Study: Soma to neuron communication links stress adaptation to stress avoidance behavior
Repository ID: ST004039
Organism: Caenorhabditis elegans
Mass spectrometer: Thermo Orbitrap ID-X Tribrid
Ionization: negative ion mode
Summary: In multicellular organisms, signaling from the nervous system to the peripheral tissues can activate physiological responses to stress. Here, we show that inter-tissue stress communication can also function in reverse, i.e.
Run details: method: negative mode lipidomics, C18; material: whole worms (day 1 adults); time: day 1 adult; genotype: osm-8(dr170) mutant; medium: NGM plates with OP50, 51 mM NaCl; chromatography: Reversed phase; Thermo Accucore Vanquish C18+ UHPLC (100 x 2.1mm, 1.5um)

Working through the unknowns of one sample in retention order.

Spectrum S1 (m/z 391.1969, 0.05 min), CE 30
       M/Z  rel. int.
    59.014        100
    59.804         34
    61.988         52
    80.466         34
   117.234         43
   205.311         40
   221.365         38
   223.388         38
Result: Best ion formula, uncertain: C18H31O9-. Some main peaks are unassigned, so the spectrum may be mixed.

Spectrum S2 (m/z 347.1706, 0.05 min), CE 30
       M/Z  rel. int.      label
    59.014        100  C2H3O2-
    63.967         21
   174.884         19
   335.342         21
Result: Best ion formula, uncertain: C16H27O8-. Estimated probability 0.90.

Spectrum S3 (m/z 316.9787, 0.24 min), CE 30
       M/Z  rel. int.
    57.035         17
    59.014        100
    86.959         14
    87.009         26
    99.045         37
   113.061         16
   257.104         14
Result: Likely salt cluster ion: C2H11O9Na6-. Estimated probability 0.93. The spectrum may be mixed.

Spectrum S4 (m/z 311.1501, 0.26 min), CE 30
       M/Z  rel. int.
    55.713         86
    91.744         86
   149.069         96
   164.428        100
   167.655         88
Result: Best ion formula, uncertain: C16H23O6-. A better scan would help confirm this. Some main peaks are unassigned, so the spectrum may be mixed. The spectrum may be mixed.

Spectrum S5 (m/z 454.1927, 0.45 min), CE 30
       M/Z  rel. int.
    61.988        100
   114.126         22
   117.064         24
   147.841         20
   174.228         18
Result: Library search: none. Tentative formulas, best first: C18H32NO12- (35% of fragment height).

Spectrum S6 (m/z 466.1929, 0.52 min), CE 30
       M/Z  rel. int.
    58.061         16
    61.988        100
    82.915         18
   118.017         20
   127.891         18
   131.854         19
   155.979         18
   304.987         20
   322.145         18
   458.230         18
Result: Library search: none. Tentative formulas, best first: C19H32NO12- (29% of fragment height).

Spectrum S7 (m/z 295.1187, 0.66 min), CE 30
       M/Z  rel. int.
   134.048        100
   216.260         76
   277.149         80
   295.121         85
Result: Best ion formula, uncertain: C15H19O6-. A better scan would help confirm this. The spectrum may be mixed.

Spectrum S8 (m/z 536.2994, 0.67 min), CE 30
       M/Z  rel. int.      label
    61.988         28
   168.411          9
   281.249        100 C18H33O2-
   282.252         10
Result: Best ion formula, uncertain: C25H47NO9P-. Estimated probability 0.54.

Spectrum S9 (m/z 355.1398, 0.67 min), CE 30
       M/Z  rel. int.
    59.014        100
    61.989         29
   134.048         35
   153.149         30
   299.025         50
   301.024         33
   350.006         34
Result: Composition C17H23O8-; not identified further. A better scan would help confirm this. Some main peaks are unassigned, so the spectrum may be mixed. The spectrum may be mixed.

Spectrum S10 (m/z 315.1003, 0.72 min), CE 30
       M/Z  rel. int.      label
    59.014        100  C2H3O2-
    92.928         29
   111.149         18
   226.975         15
Result: Best ion formula, uncertain: C15H20ClO5-. Another ion of the same compound would help confirm this. Estimated probability 0.80. The spectrum may be mixed.

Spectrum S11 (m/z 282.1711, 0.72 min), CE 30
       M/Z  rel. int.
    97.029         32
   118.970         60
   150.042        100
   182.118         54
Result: Best ion formula, uncertain: C15H24NO4-. A better scan would help confirm this. The spectrum may be mixed.

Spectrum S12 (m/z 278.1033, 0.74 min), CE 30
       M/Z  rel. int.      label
    50.913         17
    59.014         43  C2H3O2-
    71.014         21  C3H3O2-
    73.030         19  C3H5O2-
    83.014         20 C4H3O2- (C10H13NO3 lost)
   101.025         59 C4H5O3- (C10H11NO2 lost)
   115.041         23 C5H7O3- (C9H9NO2 lost)
   116.051        100 C8H6N- (C6H10O5 lost)
   161.009         17
   181.003         18
   196.026         36
   278.106         27 C14H16NO5- precursor
Result: Best ion formula, uncertain: C14H16NO5-. Estimated probability 0.69.
Possible structures for C14H17NO5 [M-H]- (probability): iglu#1, OCC1OC(n2ccc3ccccc32)C(O)C(O)C1O: 25%; not listed: 75%

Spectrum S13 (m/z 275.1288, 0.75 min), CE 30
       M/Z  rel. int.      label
    57.035         18   C3H5O-
    59.014        100  C2H3O2-
Result: Best ion formula, uncertain: C16H19O4-. A better scan would help confirm this. Estimated probability 0.73. The spectrum may be mixed.

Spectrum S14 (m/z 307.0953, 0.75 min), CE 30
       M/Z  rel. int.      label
    59.014        100  C2H3O2-
   127.955         12
   141.017         19
   143.021         15
   225.008         37
Result: Best ion formula, uncertain: C13H20ClO6-. Another ion of the same compound would help confirm this. Estimated probability 0.79. The spectrum may be mixed.

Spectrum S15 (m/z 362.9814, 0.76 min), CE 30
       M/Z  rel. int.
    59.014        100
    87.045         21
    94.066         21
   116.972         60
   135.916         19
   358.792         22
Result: Likely salt cluster ion: C8H12O8ClNa4-. A better scan would help confirm this. Estimated probability 0.92. The spectrum may be mixed.
